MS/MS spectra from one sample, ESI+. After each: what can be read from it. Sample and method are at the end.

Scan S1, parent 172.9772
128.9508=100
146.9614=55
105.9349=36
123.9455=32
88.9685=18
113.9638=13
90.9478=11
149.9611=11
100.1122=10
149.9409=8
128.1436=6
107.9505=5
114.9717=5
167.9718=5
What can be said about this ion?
Reads as inorganic or metal-containing ion. RT = 42 s

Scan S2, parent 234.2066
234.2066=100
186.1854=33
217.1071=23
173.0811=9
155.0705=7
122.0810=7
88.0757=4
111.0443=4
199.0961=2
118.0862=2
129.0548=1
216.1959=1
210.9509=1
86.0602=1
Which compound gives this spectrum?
Tentatively N,N-bis(2-hydroxyethyl)octan-1-amine oxide, CCCCCCCC[N+]([O-])(CCO)CCO (C12H27NO3, [M+H]+). RT = 342 s.
Ranked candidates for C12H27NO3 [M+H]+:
- 53% N,N-bis(2-hydroxyethyl)octan-1-amine oxide, CCCCCCCC[N+]([O-])(CCO)CCO
- 47% none of these

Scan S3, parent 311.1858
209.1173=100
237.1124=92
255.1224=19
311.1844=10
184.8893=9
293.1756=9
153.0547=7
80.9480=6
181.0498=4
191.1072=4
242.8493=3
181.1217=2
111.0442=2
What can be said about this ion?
Fragments: 255.1224 C13H19O5+, 237.1124 C13H17O4+, 209.1173 C12H17O3+. Ion C17H27O5+, likely [M+H]+ of C17H26O5; structure open. RT = 563 s

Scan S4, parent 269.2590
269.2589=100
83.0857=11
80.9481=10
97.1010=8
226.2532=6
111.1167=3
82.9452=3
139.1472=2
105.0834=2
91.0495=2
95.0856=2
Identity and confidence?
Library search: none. No formula scored well. Mass differences fit HNCO to 226.2532. By mass alone: 111.1167 C8H15+, 97.1010 C7H13+, 83.0857 C6H11+. RT = 567 s

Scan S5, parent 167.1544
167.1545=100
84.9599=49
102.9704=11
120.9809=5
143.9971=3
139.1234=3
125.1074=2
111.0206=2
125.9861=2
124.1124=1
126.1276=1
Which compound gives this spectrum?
Ion formula probably C10H19N2+. This spectrum alone may not be enough to confirm it. RT = 571 s

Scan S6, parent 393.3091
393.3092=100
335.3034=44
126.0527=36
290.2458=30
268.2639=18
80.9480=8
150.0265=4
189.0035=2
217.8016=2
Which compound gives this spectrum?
[M+Na]+ of C21H42N2O3; probably Myristamidopropyl betaine, CCCCCCCCCCCCCC(=O)NCCC[N+](C)(C)CC(=O)[O-] or a near isomer. Class: Carboxylic acids and derivatives. RT = 578 s.
Ranked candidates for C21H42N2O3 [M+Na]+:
- 74% Myristamidopropyl betaine, CCCCCCCCCCCCCC(=O)NCCC[N+](C)(C)CC(=O)[O-]
- 26% none of these

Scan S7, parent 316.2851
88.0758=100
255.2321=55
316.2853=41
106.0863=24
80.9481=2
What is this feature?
Ion C18H38NO3+, likely [M+H]+ of C18H37NO3; structure open. Class: Fatty Acyls. RT = 579 s.
Ranked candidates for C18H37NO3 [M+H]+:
- 30% N,N-bis(2-hydroxyethyl)tetradecanamide, CCCCCCCCCCCCCC(=O)N(CCO)CCO
- 70% none of these

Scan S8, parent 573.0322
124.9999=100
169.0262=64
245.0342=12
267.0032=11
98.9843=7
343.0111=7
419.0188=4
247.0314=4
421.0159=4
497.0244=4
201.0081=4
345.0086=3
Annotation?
Ion formula probably C16H33Cl4O9P2+. The selected precursor is its M+2 isotope peak. RT = 581 s

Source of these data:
Acquired on: Q Exactive
Study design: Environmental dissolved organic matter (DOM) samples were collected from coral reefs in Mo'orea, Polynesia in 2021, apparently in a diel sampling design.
Run type: blank
Title: Moorea2021 Diel PearlJam Recharge
